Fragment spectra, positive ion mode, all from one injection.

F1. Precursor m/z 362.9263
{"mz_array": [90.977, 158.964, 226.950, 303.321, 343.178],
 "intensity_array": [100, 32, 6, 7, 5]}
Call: Reads as inorganic or metal-containing ion. Elutes at 13.8 min.

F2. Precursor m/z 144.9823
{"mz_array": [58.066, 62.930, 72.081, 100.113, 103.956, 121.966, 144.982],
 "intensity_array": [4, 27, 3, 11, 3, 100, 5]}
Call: Reads as inorganic or metal-containing ion. Elutes at 13.9 min.

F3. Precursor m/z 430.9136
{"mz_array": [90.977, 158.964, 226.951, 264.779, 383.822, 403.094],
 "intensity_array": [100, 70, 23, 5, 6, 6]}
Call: Probably not a sample metabolite as such: salt cluster ion, C6H6O12Na7+. Elutes at 14.1 min.

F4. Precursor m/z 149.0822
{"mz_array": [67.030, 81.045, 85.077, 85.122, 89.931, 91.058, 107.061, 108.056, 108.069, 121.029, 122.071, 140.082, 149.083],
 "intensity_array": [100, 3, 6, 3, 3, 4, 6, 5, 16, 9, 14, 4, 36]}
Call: Ion C7H9N4+, likely [M+H]+ of C7H8N4; structure open. Elutes at 14.2 min.
Peak assignments: 67.030 C3H3N2+ (C4H6N2 lost); 107.061 C6H7N2+ (CH2N2 lost); 108.056 C5H6N3+ (C2H3N lost); 108.069 C6H8N2+•; 122.071 C6H8N3+ (HCN lost); 149.083 precursor
Possible structures for C7H8N4 [M+H]+ (probability): (2,6-dimethylpyrimidin-4-yl)cyanamide, Cc1cc(NC#N)nc(C)n1, p=15%; 5,7-dimethyl-[1,2,4]triazolo[1,5-a]pyrimidine, Cc1cc(C)n2ncnc2n1, p=10%; 5,7-dimethyl-[1,2,4]triazolo[4,3-c]pyrimidine, Cc1cc2nncn2c(C)n1, p=5%; 5,7-Dimethyl-[1,2,4]triazolo[4,3-a]pyrimidine, Cc1cc(C)n2cnnc2n1, p=3%; something else, p=67%

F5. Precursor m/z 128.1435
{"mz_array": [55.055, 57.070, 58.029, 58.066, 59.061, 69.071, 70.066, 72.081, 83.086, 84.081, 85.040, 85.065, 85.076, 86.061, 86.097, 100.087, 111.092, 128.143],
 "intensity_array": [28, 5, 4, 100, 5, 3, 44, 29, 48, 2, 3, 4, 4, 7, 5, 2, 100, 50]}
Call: Ion C8H18N+, likely [M+H]+ of C8H17N; structure open. Likely class: Organonitrogen compounds. Elutes at 14.2 min.
Peak assignments: 55.055 C4H7+ (C4H11N lost); 57.070 C4H9+ (C4H9N lost); 58.066 C3H8N+ (C5H10 lost); 70.066 C4H8N+ (C4H10 lost); 72.081 C4H10N+ (C4H8 lost); 83.086 C6H11+ (C2H7N lost); 86.097 C5H12N+ (C3H6 lost); 128.143 precursor
Possible structures for C8H17N [M+H]+ (probability): N-ethylhex-2-en-1-amine, CCCC=CCNCC, p=10%; N,N,4-trimethylpent-3-en-1-amine, CC(C)=CCCN(C)C, p=8%; something else, p=82%

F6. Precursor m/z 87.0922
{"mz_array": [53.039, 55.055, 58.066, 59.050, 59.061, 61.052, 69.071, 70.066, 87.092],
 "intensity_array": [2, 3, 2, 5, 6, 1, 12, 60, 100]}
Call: Ion C4H11N2+, likely [M+H]+ of C4H10N2; structure open. Elutes at 14.3 min.
Peak assignments: 59.061 C2H7N2+ (C2H4 lost); 70.066 C4H8N+ (NH3 lost); 87.092 precursor

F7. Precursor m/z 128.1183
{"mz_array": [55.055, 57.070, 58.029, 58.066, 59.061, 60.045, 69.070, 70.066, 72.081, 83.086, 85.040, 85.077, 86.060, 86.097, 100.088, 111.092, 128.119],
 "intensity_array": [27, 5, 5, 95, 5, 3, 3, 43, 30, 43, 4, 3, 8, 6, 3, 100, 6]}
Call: Ion C6H14N3+, likely [M+H]+ of C6H13N3; structure open. Elutes at 14.3 min.
Peak assignments: 55.055 C4H7+ (C2H7N3 lost); 57.070 C4H9+ (C2H5N3 lost); 58.066 C3H8N+ (C3H6N2 lost); 59.061 C2H7N2+ (C4H7N lost); 70.066 C4H8N+ (C2H6N2 lost); 72.081 C4H10N+ (C2H4N2 lost); 86.097 C5H12N+ (CH2N2 lost); 111.092 C6H11N2+ (NH3 lost); 128.119 precursor

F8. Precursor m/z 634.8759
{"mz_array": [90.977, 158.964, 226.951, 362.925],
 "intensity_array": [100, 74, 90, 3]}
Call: Reads as inorganic or metal-containing ion. Elutes at 14.5 min.

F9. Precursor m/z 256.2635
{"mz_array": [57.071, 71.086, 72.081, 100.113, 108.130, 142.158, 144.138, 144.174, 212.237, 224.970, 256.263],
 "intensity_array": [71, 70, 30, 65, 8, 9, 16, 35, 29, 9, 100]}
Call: Ion C16H34NO+, likely [M+H]+ of C16H33NO; structure open. Elutes at 14.5 min.
Peak assignments: 57.071 C4H9+ (C12H25NO lost); 71.086 C5H11+ (C11H23NO lost); 72.081 C4H10N+ (C12H24O lost); 100.113 C6H14N+ (C10H20O lost); 144.138 C8H18NO+ (C8H16 lost); 144.174 C9H22N+ (C7H12O lost); 212.237 C14H30N+ (C2H4O lost); 256.263 precursor

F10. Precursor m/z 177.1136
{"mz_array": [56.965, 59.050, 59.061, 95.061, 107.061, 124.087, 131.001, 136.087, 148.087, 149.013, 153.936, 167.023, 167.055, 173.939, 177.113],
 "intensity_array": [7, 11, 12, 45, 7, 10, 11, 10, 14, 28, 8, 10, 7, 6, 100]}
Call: Ion C9H13N4+, likely [M+H]+ of C9H12N4; structure open. Elutes at 14.5 min.
Peak assignments: 59.061 C2H7N2+ (C7H6N2 lost); 95.061 C5H7N2+ (C4H6N2 lost); 107.061 C6H7N2+ (C3H6N2 lost); 124.087 C6H10N3+ (C3H3N lost); 136.087 C7H10N3+ (C2H3N lost); 148.087 C8H10N3+ (CH3N lost); 177.113 precursor
Possible structures for C9H12N4 [M+H]+ (probability): Nc1ccc(N2C=CNCC2)cn1 (in silico), p=7%; 3-[bis(2-cyanoethyl)amino]propanenitrile, N#CCCN(CCC#N)CCC#N, p=6%; Nc1ccnc(N2C=CNCC2)c1 (in silico), p=5%; something else, p=82%

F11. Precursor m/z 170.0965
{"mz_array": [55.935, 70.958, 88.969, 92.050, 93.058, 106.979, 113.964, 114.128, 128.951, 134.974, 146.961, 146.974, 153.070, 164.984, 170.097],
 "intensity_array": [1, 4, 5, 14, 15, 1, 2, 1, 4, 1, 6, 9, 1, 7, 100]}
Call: Composition C12H12N+; not identified further. Elutes at 14.9 min.

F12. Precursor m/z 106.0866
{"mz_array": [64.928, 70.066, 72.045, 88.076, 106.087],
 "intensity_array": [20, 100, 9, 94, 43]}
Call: Likely Diethanolamine, OCCNCCO (C4H11NO2, [M+H]+). Likely class: Organonitrogen compounds. Elutes at 14.9 min.
Peak assignments: 70.066 C4H8N+ (2 H2O lost); 72.045 C3H6NO+ (CH6O lost); 88.076 C4H10NO+ (H2O lost); 106.087 precursor
Possible structures for C4H11NO2 [M+H]+ (probability): Diethanolamine, OCCNCCO, p=87%; something else, p=13%

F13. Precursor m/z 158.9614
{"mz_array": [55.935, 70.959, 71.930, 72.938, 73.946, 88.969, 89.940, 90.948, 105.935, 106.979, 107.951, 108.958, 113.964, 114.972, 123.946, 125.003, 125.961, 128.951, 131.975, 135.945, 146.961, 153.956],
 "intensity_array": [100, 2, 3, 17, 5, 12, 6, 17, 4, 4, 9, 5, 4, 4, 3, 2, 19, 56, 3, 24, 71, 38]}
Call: Reads as inorganic or metal-containing ion. Elutes at 15.0 min.

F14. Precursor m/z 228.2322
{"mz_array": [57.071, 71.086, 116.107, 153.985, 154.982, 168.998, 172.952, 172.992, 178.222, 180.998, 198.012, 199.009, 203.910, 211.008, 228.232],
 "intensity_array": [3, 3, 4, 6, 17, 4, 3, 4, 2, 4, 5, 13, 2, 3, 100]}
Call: Ion formula probably C14H30NO+. This spectrum alone may not be enough to confirm it. Elutes at 15.1 min.

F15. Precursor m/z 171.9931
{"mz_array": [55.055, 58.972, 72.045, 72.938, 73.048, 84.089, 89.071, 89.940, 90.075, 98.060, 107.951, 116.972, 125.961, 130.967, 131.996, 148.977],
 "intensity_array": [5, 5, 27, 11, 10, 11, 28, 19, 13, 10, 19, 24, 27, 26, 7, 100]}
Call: Probably not a sample metabolite as such: iron adduct ion, FeC4H8N2O2+. Elutes at 15.2 min.

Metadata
Instrument: Q Exactive HF
Preparation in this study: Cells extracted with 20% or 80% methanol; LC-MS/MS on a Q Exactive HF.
Extract: 20% methanol
Run type: medium control
Medium: LB
Project: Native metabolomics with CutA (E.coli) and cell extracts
Tags: Native metabolomics, CutA
